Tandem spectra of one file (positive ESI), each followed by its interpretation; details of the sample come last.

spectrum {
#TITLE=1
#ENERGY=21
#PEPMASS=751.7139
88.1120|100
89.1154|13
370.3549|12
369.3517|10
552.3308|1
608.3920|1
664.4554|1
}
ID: Ion formula probably C51H92NO2+. What was isolated is the M+1 isotope of that ion. The spectrum may be mixed. Elutes at 799 s.

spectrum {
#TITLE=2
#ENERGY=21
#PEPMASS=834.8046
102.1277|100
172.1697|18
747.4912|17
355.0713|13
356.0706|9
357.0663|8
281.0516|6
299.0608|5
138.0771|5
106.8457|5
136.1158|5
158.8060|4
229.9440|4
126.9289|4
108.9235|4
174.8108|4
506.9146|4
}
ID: No confident formula. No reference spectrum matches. Elutes at 800 s.

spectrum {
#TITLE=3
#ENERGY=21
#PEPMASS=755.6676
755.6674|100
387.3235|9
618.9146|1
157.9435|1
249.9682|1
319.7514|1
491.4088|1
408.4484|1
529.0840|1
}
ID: Ion formula probably C51H88NaO2+. Another ion of the same compound would help confirm this. Elutes at 800 s.

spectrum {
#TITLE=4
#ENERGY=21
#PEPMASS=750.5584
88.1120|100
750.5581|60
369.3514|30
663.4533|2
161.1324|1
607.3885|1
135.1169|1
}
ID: No confident formula. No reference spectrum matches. Elutes at 800 s.

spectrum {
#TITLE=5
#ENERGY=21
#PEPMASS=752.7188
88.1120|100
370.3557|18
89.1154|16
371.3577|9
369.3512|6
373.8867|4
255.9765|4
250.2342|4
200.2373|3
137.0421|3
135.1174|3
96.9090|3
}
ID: Ion formula probably C51H92NO2+. What was isolated is the M+2 isotope of that ion. The spectrum may be mixed. Elutes at 802 s.

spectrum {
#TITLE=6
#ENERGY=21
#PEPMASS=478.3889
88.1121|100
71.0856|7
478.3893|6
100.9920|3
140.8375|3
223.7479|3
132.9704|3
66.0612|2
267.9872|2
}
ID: Ion formula probably C29H52NO4+. Likely class: Steroids and steroid derivatives. Elutes at 803 s.
Fragment ions: 478.3893 precursor; 88.1121 C5H14N+; 71.0856 C5H11+

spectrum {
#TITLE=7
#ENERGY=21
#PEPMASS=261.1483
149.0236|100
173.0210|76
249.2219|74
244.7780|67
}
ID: Ion formula probably C16H21O3+. Elutes at 804 s.

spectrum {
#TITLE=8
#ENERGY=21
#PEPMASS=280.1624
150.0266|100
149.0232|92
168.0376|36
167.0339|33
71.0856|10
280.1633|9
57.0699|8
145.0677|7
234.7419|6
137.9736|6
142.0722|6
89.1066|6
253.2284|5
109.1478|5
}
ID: Composition C16H23O4+; not identified further. What was isolated is the M+1 isotope of that ion. Elutes at 805 s.

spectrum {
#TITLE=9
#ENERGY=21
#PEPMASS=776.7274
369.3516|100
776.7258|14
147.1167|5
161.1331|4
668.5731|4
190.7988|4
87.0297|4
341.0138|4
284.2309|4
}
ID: Tentatively the lipid CE 26:3 (C53H90O2, [M+NH4]+). Elutes at 805 s.
Fragment ions: 776.7258 precursor; 369.3516 C27H45+; 161.1331 C12H17+; 147.1167 C11H15+

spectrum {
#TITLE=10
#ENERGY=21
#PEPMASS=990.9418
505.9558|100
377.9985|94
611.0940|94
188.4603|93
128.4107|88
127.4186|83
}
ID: Ion formula probably C63H124NO6+. This scan alone may not settle the call. Some main peaks are unassigned, so the spectrum may be mixed. Elutes at 805 s.

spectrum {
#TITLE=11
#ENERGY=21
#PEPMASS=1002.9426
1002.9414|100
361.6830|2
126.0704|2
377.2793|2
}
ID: Ion formula probably C64H124NO6+. This scan alone may not settle the call. Elutes at 807 s.

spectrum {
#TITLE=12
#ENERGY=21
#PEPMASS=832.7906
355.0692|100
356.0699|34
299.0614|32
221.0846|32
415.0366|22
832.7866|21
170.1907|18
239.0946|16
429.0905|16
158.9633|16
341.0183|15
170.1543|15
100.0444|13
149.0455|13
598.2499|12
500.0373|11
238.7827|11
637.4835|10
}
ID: Reads as siloxane background ion. Elutes at 809 s.

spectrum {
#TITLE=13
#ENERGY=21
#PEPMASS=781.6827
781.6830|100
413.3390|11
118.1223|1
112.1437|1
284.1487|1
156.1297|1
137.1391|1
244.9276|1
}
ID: Tentatively the lipid CE 26:3 (C53H90O2, [M+Na]+). Another ion of the same compound would help confirm this. Elutes at 809 s.
Fragment ions: 781.6830 precursor; 413.3390 C26H46NaO2+

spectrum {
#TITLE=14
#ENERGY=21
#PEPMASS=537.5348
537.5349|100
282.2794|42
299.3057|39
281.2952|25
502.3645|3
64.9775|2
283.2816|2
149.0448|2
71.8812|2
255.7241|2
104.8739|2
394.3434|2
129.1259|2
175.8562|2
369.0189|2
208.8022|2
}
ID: Likely N-[2-(hexadecanoylamino)ethyl]hexadecanamide, CCCCCCCCCCCCCCCC(=O)NCCNC(=O)CCCCCCCCCCCCCCC or a close isomer (C34H68N2O2, [M+H]+). Elutes at 810 s.
Chance of each structure for C34H68N2O2 [M+H]+: N-[2-(hexadecanoylamino)ethyl]hexadecanamide, CCCCCCCCCCCCCCCC(=O)NCCNC(=O)CCCCCCCCCCCCCCC, p=0.70; 2-hexyl-N-[2-(2-hexyldecanoylamino)ethyl]decanamide, CCCCCCCCC(CCCCCC)C(=O)NCCNC(=O)C(CCCCCC)CCCCCCCC, p=0.04; none of these, p=0.26
Fragment ions: 537.5349 precursor; 299.3057 C18H39N2O+; 282.2794 C18H36NO+; 281.2952 C18H37N2+

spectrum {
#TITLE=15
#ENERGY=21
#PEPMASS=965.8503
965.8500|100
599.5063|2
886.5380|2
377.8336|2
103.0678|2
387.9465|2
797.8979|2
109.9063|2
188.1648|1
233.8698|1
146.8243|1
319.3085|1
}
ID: Ion formula probably C61H114NaO6+. Another ion of the same compound would help confirm this. Elutes at 810 s.

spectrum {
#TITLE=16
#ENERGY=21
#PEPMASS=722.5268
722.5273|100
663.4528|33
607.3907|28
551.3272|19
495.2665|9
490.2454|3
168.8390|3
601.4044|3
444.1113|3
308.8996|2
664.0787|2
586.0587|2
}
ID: Neutral losses: C3H9N to 663.4528. Tentative formulas, best first: C45H73NO4P+ (score 0.30, explains 62%). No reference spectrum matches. Elutes at 813 s.

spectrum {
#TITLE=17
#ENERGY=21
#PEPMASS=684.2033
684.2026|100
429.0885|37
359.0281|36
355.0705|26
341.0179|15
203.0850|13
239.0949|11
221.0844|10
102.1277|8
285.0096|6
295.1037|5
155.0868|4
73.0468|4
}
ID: Reads as siloxane background ion. Elutes at 814 s.

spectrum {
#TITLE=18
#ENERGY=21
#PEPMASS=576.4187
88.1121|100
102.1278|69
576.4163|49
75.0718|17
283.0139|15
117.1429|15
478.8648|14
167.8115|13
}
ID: No confident formula. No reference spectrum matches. Elutes at 814 s.

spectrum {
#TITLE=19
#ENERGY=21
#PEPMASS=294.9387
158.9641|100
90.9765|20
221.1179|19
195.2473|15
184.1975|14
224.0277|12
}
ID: Probably not a sample metabolite as such: salt cluster ion, C4O4F6Na3+. Elutes at 814 s.

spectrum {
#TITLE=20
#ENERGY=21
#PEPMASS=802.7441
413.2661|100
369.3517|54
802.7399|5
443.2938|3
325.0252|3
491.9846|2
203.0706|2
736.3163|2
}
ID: Ion formula probably C55H96NO2+. This scan alone may not settle the call. Some main peaks are unassigned, so the spectrum may be mixed. Elutes at 815 s.

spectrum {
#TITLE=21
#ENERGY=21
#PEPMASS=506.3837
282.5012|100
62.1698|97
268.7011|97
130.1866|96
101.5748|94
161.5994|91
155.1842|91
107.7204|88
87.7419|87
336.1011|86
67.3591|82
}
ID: Ion formula probably C30H52NO5+. Some main peaks are unassigned, so the spectrum may be mixed. Elutes at 816 s.

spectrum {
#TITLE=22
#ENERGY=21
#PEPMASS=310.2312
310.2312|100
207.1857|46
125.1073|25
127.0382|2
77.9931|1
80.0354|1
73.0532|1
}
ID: Tentatively N,N'-dicyclohexylthiomorpholine-4-carboximidamide, C1CCC(N=C(NC2CCCCC2)N2CCSCC2)CC1 (C17H31N3S, [M+H]+). This scan alone may not settle the call. Elutes at 816 s.
Chance of each structure for C17H31N3S [M+H]+: N,N'-dicyclohexylthiomorpholine-4-carboximidamide, C1CCC(N=C(NC2CCCCC2)N2CCSCC2)CC1, p=0.52; none of these, p=0.48
Fragment ions: 310.2312 precursor; 207.1857 C13H23N2+ loss of C4H9NS; 125.1073 C7H13N2+ loss of C10H19NS

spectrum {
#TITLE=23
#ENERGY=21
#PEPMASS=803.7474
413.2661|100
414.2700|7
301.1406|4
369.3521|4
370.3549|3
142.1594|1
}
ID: Ion formula probably C55H96NO2+. What was isolated is the M+1 isotope of that ion. The spectrum may be mixed. Elutes at 816 s.

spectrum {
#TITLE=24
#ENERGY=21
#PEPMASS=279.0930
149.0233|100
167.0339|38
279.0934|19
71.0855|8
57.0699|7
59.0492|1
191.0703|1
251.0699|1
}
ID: Ion formula probably C18H16OP+. This spectrum alone may not be enough to confirm it. Some main peaks are unassigned, so the spectrum may be mixed. The spectrum may be mixed. Elutes at 818 s.

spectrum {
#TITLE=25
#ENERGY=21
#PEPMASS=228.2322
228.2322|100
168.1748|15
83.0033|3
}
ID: Ion formula probably C14H30NO+. This scan alone may not settle the call. Elutes at 818 s.
Fragment ions: 228.2322 precursor; 168.1748 C11H22N+ loss of C3H8O

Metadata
Species: Homo sapiens; human cytomegalovirus
Mass spectrometer: Thermo Orbitrap Exploris 240
Study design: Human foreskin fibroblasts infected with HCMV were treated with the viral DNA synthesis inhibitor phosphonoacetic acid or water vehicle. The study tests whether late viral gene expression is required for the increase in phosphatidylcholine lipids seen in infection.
Sample metadata: strain: primary human foreskin fibroblasts (HFF); treatment: HCMV infection with phosphonoacetic acid; dose: 100 ug/mL; method: positive mode, reversed phase C18; time: 72 hours post infection; material: cultured primary fibroblast cells
Title: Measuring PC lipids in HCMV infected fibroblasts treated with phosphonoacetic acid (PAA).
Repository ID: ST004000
